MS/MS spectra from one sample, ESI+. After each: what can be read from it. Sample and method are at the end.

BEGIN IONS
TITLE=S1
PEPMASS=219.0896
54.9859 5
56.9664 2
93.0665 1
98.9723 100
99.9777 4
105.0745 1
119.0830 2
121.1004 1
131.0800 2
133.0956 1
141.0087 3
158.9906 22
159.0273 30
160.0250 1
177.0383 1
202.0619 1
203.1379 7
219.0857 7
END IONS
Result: Reads as metal adduct ion. tR 0.1 min.

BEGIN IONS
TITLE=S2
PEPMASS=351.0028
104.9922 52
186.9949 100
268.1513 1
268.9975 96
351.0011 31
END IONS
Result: Probably not a sample metabolite as such: salt cluster ion, C8H12O8Na5+. tR 0.4 min.

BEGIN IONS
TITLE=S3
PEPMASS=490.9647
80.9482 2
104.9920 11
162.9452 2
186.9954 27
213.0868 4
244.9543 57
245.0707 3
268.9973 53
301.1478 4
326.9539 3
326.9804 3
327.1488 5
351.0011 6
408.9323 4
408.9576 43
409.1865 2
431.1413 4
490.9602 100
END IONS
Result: Probably not a sample metabolite as such: salt cluster ion, C10H15O10ClNa7+. tR 0.4 min.

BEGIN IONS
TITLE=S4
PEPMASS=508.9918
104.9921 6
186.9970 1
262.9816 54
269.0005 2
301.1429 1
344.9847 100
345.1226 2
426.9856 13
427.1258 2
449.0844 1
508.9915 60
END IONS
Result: Reads as inorganic or metal-containing ion. tR 0.4 min.

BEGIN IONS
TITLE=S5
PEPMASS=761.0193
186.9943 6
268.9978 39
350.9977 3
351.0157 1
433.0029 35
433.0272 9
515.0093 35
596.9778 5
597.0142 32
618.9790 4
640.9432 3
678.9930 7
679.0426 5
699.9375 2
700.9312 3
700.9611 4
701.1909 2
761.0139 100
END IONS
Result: Probably not a sample metabolite as such: salt cluster ion, C18H27O18Na10+. tR 0.4 min.

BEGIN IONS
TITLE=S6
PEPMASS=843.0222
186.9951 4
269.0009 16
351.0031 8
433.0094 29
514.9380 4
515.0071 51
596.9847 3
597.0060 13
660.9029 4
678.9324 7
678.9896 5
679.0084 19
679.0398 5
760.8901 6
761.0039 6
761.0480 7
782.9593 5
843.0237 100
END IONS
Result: Probably not a sample metabolite as such: salt cluster ion, C20H30O20Na11+. tR 0.4 min.

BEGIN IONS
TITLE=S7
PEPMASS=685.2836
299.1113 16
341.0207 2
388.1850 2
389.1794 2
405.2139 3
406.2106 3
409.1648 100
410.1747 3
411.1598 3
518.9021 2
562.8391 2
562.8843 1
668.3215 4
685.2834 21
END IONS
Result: Best ion formula, uncertain: C34H46NaO13+. tR 0.5 min.

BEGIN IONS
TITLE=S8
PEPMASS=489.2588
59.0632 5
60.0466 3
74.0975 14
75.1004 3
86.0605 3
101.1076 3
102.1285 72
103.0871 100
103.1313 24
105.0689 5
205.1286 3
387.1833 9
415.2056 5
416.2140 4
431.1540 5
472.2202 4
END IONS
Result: Fragments with one fitting formula: 103.0871 C4H11N2O+, 102.1285 C6H16N+. tR 0.6 min.

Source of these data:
Method: reversed-phase LC-MS QTOF positive mode
Run type: standard
Material: lipid standards
Data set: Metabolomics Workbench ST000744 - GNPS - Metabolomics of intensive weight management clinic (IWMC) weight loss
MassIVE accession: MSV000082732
